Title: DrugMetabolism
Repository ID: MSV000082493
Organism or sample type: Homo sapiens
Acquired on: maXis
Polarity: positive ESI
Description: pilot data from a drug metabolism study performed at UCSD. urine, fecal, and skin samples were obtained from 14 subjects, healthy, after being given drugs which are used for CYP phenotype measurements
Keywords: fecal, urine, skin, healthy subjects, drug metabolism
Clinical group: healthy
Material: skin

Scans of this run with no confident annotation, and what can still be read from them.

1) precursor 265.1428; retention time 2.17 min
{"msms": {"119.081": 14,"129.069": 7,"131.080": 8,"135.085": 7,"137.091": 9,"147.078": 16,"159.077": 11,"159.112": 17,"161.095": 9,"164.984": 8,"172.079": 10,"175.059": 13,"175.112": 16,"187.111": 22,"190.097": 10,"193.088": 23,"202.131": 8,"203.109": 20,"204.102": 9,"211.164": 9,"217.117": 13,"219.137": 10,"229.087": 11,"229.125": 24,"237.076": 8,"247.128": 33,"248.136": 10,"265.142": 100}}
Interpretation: Composition C15H21O4+; not identified further.

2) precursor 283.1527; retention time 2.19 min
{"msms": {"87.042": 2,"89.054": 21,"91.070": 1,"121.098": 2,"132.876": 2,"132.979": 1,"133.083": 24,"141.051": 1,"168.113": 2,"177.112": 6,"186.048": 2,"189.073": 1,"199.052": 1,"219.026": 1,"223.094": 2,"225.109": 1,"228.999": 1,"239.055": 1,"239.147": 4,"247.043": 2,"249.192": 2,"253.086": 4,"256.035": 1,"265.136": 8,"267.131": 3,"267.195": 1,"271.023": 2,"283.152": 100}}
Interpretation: Ion formula probably C15H23O5+. This scan alone may not settle the call.

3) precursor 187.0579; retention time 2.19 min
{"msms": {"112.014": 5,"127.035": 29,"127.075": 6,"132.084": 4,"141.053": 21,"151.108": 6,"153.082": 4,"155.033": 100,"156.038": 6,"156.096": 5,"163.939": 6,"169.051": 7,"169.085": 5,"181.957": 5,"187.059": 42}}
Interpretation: Composition C8H11O5+; not identified further. This scan alone may not settle the call. Estimated probability 0.93.
Assigned peaks: m/z 141.053 C7H9O3+ (CH2O2 lost); m/z 155.033 C7H7O4+ (CH4O lost); m/z 187.059 C8H11O5+ (precursor)

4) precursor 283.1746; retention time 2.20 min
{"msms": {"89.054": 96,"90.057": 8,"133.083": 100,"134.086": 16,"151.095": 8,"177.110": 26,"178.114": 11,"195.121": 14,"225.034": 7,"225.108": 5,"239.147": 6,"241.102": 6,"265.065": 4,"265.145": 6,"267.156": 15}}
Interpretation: Ion C12H27O7+, likely [M+H]+ of C12H26O7; structure open. Some main peaks are unassigned, so the spectrum may be mixed.

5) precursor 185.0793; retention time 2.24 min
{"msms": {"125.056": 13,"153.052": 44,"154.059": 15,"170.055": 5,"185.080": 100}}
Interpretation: Composition C9H13O4+; not identified further.

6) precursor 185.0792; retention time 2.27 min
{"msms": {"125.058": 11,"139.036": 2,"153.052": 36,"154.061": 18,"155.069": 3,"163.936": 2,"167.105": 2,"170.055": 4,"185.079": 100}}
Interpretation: Composition C9H13O4+; not identified further. This scan alone may not settle the call.

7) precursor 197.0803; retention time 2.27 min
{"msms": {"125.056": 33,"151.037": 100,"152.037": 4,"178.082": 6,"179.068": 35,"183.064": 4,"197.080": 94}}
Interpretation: Ion C10H13O4+, likely [M+H]+ of C10H12O4; structure open. This scan alone may not settle the call. Estimated probability 0.91.
Assigned peaks: m/z 151.037 C8H7O3+ (C2H6O lost); m/z 179.068 C10H11O3+ (H2O lost); m/z 183.064 C9H11O4+ (CH2 lost); m/z 197.080 C10H13O4+ (precursor)
Ranked candidates for C10H12O4 [M+H]+: beta-Hydroxypropiovanillone, COc1cc(C(=O)CCO)ccc1O, p=0.31; Ethyl vanillate, CCOC(=O)c1ccc(O)c(OC)c1, p=0.07; 2,4'-dihydroxy-3'-methoxypropiophenone, COc1cc(C(=O)C(C)O)ccc1O, p=0.03; none of these, p=0.59

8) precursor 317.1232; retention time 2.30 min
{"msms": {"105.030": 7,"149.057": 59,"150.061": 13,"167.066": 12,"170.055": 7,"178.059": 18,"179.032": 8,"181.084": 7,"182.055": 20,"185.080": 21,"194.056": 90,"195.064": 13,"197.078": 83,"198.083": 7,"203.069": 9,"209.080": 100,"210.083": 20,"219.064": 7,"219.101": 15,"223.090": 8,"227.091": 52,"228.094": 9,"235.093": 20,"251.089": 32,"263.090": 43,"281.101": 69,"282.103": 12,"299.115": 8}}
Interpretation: Ion C14H21O8+, likely [M+H]+ of C14H20O8; structure open. Estimated probability 0.88.
Assigned peaks: m/z 181.084 C10H13O3+; m/z 185.080 C9H13O4+; m/z 195.064 C10H11O4+; m/z 197.078 C10H13O4+; m/z 203.069 C12H11O3+; m/z 209.080 C11H13O4+; m/z 219.064 C12H11O4+ (C2H10O4 lost); m/z 219.101 C13H15O3+ (CH6O5 lost); m/z 227.091 C11H15O5+ (C3H6O3 lost); m/z 235.093 C13H15O4+ (CH6O4 lost); m/z 251.089 C13H15O5+ (CH6O3 lost); m/z 263.090 C14H15O5+ (3 H2O lost); m/z 281.101 C14H17O6+ (2 H2O lost)

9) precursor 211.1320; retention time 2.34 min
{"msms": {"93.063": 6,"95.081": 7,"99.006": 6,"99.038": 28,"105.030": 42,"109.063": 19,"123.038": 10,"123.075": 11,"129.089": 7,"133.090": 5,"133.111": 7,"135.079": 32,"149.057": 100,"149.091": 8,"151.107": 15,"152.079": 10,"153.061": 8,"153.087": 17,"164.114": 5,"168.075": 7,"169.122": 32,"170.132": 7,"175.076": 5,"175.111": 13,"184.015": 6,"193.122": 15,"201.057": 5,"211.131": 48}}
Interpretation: Ion C12H19O3+, likely [M+H]+ of C12H18O3; structure open. This scan alone may not settle the call. Estimated probability 0.89.
Assigned peaks: m/z 99.006 C4H3O3+; m/z 109.063 C7H9O+; m/z 135.079 C9H11O+ (C3H8O2 lost); m/z 149.057 C9H9O2+ (C3H10O lost); m/z 169.122 C10H17O2+ (C2H2O lost); m/z 175.111 C12H15O+ (2 H2O lost); m/z 193.122 C12H17O2+ (H2O lost); m/z 211.131 C12H19O3+ (precursor)

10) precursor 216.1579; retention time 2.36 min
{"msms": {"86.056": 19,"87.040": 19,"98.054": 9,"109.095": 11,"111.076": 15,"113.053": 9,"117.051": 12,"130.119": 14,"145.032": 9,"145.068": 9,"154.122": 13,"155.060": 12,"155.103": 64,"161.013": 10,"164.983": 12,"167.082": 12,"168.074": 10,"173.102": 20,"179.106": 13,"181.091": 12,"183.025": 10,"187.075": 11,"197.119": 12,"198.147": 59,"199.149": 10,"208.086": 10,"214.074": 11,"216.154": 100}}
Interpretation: Composition C11H22NO3+; not identified further. This scan alone may not settle the call.

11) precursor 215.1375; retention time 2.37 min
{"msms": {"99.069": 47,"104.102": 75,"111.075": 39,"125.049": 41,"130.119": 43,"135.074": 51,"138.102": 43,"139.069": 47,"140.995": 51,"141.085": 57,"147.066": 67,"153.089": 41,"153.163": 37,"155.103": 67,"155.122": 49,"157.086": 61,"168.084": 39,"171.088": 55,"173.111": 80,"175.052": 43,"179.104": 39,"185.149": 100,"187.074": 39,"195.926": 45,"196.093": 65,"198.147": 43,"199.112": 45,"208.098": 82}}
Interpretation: Ion formula probably C10H19N2O3+. This scan alone may not settle the call.

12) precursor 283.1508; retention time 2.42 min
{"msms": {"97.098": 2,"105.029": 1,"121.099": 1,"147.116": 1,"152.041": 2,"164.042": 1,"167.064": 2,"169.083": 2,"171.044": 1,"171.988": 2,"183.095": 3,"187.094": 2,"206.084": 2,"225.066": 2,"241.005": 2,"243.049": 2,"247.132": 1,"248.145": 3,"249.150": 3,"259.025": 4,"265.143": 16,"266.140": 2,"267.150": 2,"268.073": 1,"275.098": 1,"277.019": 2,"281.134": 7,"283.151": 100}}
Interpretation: Ion formula probably C15H23O5+. This scan alone may not settle the call.

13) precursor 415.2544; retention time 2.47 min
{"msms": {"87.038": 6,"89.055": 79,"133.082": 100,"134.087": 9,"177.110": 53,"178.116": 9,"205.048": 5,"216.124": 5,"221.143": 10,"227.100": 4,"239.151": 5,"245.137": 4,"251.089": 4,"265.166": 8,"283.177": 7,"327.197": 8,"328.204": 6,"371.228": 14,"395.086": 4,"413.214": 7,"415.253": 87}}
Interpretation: Composition C18H39O10+; not identified further. This scan alone may not settle the call. Some main peaks are unassigned, so the spectrum may be mixed.

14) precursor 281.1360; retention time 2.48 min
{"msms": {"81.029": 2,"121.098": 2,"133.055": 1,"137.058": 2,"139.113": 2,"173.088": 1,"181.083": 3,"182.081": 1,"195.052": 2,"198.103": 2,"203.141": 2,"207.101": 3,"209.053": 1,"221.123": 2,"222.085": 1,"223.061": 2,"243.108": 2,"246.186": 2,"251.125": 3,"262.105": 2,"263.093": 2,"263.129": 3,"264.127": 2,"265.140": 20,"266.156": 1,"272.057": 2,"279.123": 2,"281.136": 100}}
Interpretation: Ion formula probably C15H21O5+. This scan alone may not settle the call.

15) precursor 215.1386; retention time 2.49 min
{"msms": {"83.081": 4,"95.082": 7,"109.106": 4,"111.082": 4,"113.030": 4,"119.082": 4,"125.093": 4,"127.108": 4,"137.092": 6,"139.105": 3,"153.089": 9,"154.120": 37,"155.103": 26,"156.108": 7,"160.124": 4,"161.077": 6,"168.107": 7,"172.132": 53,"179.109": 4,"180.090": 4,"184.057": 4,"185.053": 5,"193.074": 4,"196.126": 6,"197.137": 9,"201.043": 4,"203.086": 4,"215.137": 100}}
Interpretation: Ion formula probably C10H19N2O3+.

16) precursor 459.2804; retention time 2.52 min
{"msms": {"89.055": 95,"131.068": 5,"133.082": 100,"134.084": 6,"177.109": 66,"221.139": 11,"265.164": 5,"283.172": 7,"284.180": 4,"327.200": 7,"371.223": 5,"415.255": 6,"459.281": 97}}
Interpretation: Composition C20H43O11+; not identified further. This scan alone may not settle the call. Some main peaks are unassigned, so the spectrum may be mixed.

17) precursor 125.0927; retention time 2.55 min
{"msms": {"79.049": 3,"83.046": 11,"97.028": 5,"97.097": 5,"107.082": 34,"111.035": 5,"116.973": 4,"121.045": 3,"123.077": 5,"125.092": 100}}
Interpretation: Ion formula probably C6H14NaO+. This scan alone may not settle the call. Estimated probability 0.84.
Assigned peaks: m/z 83.046 C3H8NaO+ (C3H6 lost); m/z 125.092 C6H14NaO+ (precursor)
Ranked candidates for C6H14O [M+Na]+: Ethyl tert-butyl ether, CCOC(C)(C)C, p=0.10; 2-Hexanol, CCCCC(C)O, p=0.04; 2-Ethyl-1-butanol, CCC(CC)CO, p=0.04; 3-Methyl-2-pentanol, CCC(C)C(C)O, p=0.04; Pinacolyl alcohol, CC(O)C(C)(C)C, p=0.04; none of these, p=0.74

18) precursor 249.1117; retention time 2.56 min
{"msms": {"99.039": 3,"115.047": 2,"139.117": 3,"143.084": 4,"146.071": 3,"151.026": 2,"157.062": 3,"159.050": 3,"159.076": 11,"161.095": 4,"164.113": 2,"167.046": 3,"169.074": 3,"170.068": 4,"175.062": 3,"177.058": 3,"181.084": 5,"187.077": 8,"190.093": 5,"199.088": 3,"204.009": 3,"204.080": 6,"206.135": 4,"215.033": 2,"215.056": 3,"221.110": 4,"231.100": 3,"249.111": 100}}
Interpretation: Ion formula probably C14H17O4+.

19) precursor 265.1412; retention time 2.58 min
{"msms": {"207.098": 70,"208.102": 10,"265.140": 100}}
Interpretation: Ion formula probably C13H22NaO4+. Estimated probability 0.55.
Assigned peaks: m/z 207.098 C10H16NaO3+ (C3H6O lost); m/z 265.140 C13H22NaO4+ (precursor)
